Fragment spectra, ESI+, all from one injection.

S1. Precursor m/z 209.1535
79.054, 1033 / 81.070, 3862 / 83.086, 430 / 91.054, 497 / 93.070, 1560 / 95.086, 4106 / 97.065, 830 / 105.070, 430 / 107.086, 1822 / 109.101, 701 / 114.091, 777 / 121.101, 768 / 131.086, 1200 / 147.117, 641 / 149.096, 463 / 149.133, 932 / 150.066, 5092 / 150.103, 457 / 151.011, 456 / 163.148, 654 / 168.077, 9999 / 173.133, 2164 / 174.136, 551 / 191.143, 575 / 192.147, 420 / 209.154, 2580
Small ions: 107.086 C8H11+, 95.086 C7H11+, 93.070 C7H9+, 81.070 C6H9+, 79.054 C6H7+. Formula: undetermined. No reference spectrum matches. Retention time: 11.4 min.

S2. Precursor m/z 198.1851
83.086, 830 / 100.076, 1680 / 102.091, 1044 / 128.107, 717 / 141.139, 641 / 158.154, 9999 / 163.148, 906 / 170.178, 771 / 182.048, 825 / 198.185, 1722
Small ions: 158.154 C9H20NO+, 128.107 C7H14NO+, 102.091 C5H12NO+, 100.076 C5H10NO+, 83.086 C6H11+. Formula: undetermined. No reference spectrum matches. Retention time: 11.4 min.

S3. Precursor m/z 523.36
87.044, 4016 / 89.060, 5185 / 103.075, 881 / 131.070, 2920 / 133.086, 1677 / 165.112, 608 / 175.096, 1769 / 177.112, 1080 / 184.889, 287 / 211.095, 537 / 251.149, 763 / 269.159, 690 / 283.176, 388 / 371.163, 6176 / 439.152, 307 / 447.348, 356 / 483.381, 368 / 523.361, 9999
Small ions: 133.086 C6H13O3+, 131.070 C6H11O3+, 103.075 C5H11O2+, 89.060 C4H9O2+, 87.044 C4H7O2+. Commonly read as 133.086 (polyethylene glycol unit), 89.060 (polyethylene glycol unit), though other structures fit. Formula: undetermined. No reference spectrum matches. Retention time: 11.4 min.

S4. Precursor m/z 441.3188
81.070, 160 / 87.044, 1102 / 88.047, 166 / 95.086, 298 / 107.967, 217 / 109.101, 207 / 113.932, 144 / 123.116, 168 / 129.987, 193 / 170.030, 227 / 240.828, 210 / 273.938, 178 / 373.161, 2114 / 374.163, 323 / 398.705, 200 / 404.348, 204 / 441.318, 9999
Small ions: 123.116 C9H15+, 109.101 C8H13+, 95.086 C7H11+, 87.044 C4H7O2+, 81.070 C6H9+. Formula: undetermined. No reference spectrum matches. Retention time: 11.5 min.

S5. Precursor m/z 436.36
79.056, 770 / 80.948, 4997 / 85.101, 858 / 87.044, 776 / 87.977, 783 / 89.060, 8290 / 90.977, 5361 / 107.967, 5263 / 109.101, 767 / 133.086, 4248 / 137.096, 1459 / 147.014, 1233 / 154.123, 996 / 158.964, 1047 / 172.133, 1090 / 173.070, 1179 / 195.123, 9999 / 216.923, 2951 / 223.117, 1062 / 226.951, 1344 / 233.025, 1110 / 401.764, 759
Small ions: 154.123 C9H16NO+, 137.096 C9H13O+, 133.086 C6H13O3+, 89.060 C4H9O2+, 85.101 C6H13+. Commonly read as 133.086 (polyethylene glycol unit), 89.060 (polyethylene glycol unit), though other structures fit. Formula: undetermined. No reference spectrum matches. Retention time: 11.5 min.

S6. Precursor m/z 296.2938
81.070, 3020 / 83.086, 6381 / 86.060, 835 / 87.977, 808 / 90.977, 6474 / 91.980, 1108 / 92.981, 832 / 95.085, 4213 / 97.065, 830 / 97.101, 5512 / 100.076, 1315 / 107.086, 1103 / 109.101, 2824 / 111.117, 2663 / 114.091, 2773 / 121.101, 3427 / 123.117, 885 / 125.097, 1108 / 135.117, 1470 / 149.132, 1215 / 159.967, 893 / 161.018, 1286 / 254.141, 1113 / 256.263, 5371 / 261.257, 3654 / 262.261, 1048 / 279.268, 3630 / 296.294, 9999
Small ions: 109.101 C8H13+, 97.101 C7H13+, 95.085 C7H11+, 83.086 C6H11+, 81.070 C6H9+. Formula: undetermined. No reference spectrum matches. Retention time: 11.5 min.

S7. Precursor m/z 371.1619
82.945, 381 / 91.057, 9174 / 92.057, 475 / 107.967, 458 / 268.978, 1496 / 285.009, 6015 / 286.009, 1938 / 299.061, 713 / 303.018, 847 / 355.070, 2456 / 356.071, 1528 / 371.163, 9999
Likely siloxane background ion. Estimated probability 0.95. Retention time: 11.5 min.

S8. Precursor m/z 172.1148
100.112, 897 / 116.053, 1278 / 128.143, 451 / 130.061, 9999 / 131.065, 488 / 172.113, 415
Small ions: 100.112 C6H14N+. Formula: undetermined. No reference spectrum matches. Retention time: 11.5 min.

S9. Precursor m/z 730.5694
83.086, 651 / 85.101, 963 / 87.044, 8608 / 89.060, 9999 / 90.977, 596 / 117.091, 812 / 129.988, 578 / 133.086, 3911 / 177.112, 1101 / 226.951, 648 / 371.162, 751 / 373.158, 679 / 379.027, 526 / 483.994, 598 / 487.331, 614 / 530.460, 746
Small ions: 133.086 C6H13O3+, 117.091 C6H13O2+, 89.060 C4H9O2+, 87.044 C4H7O2+, 85.101 C6H13+. Commonly read as 133.086 (polyethylene glycol unit), 89.060 (polyethylene glycol unit), though other structures fit. Formula: undetermined. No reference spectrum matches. Retention time: 11.5 min.

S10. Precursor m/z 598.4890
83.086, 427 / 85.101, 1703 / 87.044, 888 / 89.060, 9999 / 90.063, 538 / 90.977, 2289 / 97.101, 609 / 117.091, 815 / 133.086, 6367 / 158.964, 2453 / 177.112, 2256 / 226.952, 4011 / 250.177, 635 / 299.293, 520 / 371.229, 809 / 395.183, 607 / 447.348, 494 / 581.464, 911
Small ions: 133.086 C6H13O3+, 117.091 C6H13O2+, 89.060 C4H9O2+, 87.044 C4H7O2+, 85.101 C6H13+. Commonly read as 133.086 (polyethylene glycol unit), 89.060 (polyethylene glycol unit), though other structures fit. Formula: undetermined. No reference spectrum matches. Retention time: 11.6 min.

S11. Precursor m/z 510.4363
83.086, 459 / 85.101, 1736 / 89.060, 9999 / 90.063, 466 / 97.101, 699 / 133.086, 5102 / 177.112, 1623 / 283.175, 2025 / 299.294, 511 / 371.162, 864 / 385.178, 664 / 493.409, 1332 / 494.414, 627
Small ions: 133.086 C6H13O3+, 97.101 C7H13+, 89.060 C4H9O2+, 85.101 C6H13+. Commonly read as 133.086 (polyethylene glycol unit), 89.060 (polyethylene glycol unit), though other structures fit. Formula: undetermined. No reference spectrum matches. Retention time: 11.6 min.

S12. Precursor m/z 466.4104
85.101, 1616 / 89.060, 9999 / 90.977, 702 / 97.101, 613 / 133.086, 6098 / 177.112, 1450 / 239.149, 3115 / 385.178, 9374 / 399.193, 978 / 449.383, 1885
Small ions: 133.086 C6H13O3+, 97.101 C7H13+, 89.060 C4H9O2+, 85.101 C6H13+. Commonly read as 133.086 (polyethylene glycol unit), 89.060 (polyethylene glycol unit), though other structures fit. Formula: undetermined. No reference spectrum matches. Retention time: 11.6 min.

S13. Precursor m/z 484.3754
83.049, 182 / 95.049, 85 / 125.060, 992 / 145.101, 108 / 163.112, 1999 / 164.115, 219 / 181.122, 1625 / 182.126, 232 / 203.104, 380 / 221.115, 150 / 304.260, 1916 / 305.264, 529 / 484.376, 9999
Small ions: 163.112 C11H15O+, 145.101 C11H13+, 125.060 C7H9O2+, 83.049 C5H7O+. Formula: undetermined. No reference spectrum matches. Retention time: 11.6 min.

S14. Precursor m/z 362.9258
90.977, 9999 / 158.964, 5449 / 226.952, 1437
Likely salt cluster ion: C5H5O10Na6+. Estimated probability 0.94. Retention time: 11.6 min.

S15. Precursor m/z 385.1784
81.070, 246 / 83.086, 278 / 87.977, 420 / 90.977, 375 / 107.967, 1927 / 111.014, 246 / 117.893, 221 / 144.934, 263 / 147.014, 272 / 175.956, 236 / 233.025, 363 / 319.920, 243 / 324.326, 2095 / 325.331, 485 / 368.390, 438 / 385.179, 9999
Small ions: 83.086 C6H11+, 81.070 C6H9+. Formula: undetermined. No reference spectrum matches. Retention time: 11.7 min.

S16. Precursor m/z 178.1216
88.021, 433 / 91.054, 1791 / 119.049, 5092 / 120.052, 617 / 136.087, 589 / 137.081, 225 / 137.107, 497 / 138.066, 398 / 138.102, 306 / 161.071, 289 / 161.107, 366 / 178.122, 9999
Small ions: 138.102 C7H12N3+, 137.107 C8H13N2+, 136.087 C7H10N3+, 91.054 C7H7+. Commonly read as 91.054 (benzyl or tropylium), though other structures fit. Formula: undetermined. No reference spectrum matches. Retention time: 11.7 min.

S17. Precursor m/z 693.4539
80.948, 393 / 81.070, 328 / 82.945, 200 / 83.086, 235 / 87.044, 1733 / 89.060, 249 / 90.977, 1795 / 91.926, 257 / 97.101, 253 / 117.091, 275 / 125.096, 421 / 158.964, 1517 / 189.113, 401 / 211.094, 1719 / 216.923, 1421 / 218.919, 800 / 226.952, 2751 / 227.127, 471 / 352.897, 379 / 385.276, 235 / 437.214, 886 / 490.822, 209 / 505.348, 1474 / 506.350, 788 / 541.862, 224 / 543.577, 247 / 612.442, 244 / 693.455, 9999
Small ions: 125.096 C8H13O+, 117.091 C6H13O2+, 97.101 C7H13+, 87.044 C4H7O2+, 81.070 C6H9+. Formula: undetermined. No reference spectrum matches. Retention time: 11.7 min.

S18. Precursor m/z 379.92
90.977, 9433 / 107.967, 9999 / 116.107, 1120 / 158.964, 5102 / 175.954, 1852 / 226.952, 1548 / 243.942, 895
Likely inorganic or metal-containing ion. Estimated probability 0.80. Retention time: 11.7 min.

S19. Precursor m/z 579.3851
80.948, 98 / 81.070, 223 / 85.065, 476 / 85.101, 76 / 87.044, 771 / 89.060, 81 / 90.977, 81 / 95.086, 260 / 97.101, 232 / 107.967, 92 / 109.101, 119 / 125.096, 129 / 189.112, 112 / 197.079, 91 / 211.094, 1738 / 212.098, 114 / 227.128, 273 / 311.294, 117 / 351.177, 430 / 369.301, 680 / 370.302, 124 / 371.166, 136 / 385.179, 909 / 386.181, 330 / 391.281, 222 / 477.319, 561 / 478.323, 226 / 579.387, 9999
Small ions: 97.101 C7H13+, 95.086 C7H11+, 87.044 C4H7O2+, 85.065 C5H9O+, 81.070 C6H9+. Formula: undetermined. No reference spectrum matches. Retention time: 11.8 min.

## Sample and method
Source given for the study: environmental samples
Mass spectrometer: Q Exactive
Preparation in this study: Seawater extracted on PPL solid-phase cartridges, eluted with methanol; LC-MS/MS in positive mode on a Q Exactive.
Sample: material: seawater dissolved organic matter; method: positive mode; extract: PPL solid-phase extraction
Data set: Marine DOM Hawaii K-Bay Survey
Tags: DOM, K-Bay, Hawaii, Environmental Metabolomics
